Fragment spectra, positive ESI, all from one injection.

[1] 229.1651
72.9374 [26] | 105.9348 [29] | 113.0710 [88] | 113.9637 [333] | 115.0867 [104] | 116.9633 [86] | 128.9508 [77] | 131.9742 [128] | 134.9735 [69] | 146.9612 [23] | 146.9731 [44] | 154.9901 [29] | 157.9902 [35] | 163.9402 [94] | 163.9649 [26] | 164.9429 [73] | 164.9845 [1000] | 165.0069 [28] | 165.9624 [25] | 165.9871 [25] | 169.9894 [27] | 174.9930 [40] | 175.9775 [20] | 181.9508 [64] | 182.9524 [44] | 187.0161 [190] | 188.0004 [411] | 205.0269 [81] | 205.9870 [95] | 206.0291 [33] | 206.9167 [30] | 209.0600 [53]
The ion is C10H21N4O2+. This scan alone may not settle the call. Much of the strong signal is not assigned to this ion. Eluted at 12.5 min.

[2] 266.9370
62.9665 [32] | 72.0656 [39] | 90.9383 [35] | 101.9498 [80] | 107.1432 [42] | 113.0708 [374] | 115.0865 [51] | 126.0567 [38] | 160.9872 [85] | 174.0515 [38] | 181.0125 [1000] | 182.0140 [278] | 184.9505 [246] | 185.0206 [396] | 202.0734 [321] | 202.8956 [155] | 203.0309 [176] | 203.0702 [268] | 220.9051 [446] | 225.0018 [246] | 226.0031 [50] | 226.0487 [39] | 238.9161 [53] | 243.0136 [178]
Reads as inorganic or metal-containing ion. This scan alone may not settle the call. Estimated probability 0.78. Eluted at 12.5 min.

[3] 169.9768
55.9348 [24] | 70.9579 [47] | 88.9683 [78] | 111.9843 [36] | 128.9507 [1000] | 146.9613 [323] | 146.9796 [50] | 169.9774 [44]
Reads as inorganic or metal-containing ion. Estimated probability 0.80. Eluted at 12.5 min.

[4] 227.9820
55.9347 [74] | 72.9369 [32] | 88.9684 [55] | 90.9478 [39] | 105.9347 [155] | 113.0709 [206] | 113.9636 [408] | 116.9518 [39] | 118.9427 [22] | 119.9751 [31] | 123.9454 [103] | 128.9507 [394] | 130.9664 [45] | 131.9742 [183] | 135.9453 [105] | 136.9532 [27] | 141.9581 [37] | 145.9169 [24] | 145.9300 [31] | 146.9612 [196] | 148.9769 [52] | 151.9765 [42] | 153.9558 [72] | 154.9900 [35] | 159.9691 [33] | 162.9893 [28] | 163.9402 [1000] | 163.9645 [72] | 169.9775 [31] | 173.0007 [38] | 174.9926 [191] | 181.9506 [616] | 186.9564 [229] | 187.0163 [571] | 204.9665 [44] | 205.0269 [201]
Reads as inorganic or metal-containing ion. Estimated probability 0.80. Eluted at 12.5 min.

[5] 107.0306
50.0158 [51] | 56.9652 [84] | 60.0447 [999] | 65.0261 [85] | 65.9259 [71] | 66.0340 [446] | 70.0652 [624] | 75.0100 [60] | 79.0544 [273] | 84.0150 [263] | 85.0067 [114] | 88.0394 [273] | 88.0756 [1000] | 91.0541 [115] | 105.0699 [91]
Unassigned. Eluted at 12.5 min.

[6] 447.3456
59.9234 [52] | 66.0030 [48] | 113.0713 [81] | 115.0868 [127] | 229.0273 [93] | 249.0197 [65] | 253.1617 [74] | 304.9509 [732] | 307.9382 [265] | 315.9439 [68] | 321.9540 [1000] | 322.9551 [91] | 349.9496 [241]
By mass alone: 115.0868 C5H11N2O+, 113.0713 C5H9N2O+. Eluted at 12.5 min.

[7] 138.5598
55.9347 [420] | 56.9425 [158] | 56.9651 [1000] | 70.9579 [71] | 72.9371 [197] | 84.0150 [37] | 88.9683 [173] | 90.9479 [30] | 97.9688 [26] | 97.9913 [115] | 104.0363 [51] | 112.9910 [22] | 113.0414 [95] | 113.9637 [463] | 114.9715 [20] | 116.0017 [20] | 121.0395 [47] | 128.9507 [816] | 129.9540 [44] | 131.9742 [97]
Reads as inorganic or metal-containing ion. Estimated probability 0.80. Eluted at 12.6 min.

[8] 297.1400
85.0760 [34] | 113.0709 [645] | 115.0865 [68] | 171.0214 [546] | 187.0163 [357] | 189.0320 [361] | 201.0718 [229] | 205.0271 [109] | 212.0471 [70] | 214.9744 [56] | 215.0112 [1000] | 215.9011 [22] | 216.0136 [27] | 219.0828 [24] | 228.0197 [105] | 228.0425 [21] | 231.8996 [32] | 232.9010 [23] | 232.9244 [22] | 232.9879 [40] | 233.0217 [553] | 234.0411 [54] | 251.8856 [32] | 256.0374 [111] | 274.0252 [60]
By mass alone: 115.0865 C5H11N2O+. Eluted at 12.6 min.

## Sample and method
Species: Ceratotherium simum
Acquired on: Q Exactive
Sample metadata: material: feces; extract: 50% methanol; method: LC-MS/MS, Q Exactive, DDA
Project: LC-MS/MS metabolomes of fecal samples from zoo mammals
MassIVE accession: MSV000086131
